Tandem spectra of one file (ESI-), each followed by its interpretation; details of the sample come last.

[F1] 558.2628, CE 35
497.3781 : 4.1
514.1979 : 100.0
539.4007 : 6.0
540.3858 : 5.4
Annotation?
Formula candidates: C30H41NO7P-, score 0.25. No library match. The spectrum may be mixed. RT 61.8 min.

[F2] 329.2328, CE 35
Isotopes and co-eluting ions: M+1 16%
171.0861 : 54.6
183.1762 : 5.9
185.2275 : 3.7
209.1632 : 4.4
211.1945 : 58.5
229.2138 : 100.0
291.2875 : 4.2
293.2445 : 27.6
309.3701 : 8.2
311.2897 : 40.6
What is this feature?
Tentative composition C18H33O5-. Some main peaks are unassigned, so the spectrum may be mixed. RT 61.8 min.

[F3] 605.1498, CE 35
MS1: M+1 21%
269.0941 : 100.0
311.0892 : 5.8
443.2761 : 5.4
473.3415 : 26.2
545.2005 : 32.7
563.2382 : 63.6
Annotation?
Tentative composition C28H29O15-. This scan alone may not settle the call. Some main peaks are unassigned, so the spectrum may be mixed. RT 61.8 min.

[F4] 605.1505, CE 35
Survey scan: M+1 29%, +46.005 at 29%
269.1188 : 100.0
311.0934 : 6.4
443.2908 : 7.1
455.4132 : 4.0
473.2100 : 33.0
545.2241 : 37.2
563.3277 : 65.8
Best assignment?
Tentative composition C28H29O15-. Some main peaks are unassigned, so the spectrum may be mixed. RT 61.9 min.

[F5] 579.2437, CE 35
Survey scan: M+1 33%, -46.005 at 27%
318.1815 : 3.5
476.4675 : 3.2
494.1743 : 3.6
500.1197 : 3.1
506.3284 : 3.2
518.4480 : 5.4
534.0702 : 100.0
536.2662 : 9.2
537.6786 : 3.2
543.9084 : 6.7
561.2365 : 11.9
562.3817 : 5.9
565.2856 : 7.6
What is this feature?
Tentative composition C29H39O12-. Some main peaks are unassigned, so the spectrum may be mixed. RT 61.9 min.

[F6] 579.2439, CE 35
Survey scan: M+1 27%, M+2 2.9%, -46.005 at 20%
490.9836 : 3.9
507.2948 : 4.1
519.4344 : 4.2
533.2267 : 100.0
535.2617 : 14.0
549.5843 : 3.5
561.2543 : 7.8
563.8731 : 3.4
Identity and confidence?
Formula candidates: C23H40N4O11P-, score 0.54. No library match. RT 62.0 min.

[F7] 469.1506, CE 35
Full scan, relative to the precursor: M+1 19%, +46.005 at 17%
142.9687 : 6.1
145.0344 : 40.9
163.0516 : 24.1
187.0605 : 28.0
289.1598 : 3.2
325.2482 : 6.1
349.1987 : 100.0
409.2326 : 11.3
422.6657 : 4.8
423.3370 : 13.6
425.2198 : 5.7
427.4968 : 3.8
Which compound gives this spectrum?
Formula candidates: C17H31N2O9P2-, score 0.14. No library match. RT 62.0 min.

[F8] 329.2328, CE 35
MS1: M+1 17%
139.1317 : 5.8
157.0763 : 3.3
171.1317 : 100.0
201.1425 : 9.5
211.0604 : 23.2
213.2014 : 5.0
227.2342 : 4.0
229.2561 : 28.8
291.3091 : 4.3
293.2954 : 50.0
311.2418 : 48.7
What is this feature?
Tentative composition C18H33O5-. Some main peaks are unassigned, so the spectrum may be mixed. RT 62.2 min.

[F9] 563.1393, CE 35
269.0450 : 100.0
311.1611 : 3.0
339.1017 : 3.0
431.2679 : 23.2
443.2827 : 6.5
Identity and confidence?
Tentative composition C26H27O14-. Confidence 0.66. The spectrum may be mixed. RT 62.3 min.
Chance of each structure for C26H28O14 [M-H]-: Apiin, O=c1cc(-c2ccc(O)cc2)oc2cc(OC3OC(CO)C(O)C(O)C3OC3OCC(O)(CO)C3O)cc(O)c12: 29%; none of these: 71%
Peak assignments: m/z 269.0450 C15H9O5-

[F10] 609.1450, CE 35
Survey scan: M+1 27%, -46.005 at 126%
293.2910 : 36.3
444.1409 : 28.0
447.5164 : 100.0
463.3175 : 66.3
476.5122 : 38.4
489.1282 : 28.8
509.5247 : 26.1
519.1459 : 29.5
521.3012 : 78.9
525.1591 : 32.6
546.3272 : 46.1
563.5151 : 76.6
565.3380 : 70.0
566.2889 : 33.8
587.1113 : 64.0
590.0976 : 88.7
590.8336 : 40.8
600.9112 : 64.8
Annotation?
Tentative composition C27H29O16-. Some main peaks are unassigned, so the spectrum may be mixed. RT 62.4 min.

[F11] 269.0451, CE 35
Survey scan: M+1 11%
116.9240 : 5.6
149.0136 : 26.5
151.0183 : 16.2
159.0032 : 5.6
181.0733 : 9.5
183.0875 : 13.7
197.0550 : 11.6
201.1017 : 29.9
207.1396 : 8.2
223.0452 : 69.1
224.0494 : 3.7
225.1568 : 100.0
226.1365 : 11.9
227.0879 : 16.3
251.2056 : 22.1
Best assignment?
Tentative composition C15H9O5-. This scan alone may not settle the call. Some main peaks are unassigned, so the spectrum may be mixed. RT 62.8 min.

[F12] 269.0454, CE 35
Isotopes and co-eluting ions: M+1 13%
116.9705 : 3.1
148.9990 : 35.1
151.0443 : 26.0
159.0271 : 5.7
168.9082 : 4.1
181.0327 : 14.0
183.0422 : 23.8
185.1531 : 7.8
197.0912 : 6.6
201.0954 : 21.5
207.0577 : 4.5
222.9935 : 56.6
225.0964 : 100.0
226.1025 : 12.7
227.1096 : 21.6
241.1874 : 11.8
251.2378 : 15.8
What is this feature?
Tentative composition C15H9O5-. Some main peaks are unassigned, so the spectrum may be mixed. RT 62.8 min.

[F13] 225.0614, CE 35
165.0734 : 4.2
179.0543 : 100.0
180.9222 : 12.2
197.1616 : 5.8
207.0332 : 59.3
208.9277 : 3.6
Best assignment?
Tentative composition C7H13O8-. The spectrum may be mixed. RT 63.2 min.

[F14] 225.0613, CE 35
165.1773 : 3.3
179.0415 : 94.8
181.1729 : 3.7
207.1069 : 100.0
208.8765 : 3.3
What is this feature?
Tentative composition C7H13O8-. This scan alone may not settle the call. Some main peaks are unassigned, so the spectrum may be mixed. The spectrum may be mixed. RT 63.2 min.

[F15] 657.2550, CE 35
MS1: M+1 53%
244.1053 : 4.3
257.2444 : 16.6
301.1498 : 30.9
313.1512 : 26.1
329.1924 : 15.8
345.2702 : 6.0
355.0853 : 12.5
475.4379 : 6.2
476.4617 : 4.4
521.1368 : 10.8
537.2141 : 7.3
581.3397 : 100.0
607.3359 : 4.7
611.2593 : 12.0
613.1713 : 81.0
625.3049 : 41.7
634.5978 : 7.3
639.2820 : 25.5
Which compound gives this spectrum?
Tentative composition C34H41O13-. Some main peaks are unassigned, so the spectrum may be mixed. RT 63.4 min.

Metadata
Listed for the study as a whole: Petroselinum crispum, blank sample
Instrument: LTQ-FT (Thermo Fisher Scientific)
Sample: treatment: cultivation shelf grown, 34S labeled; cultivar: Paramount; tissue: shoot
Data set: LC-MS analysis of parsley
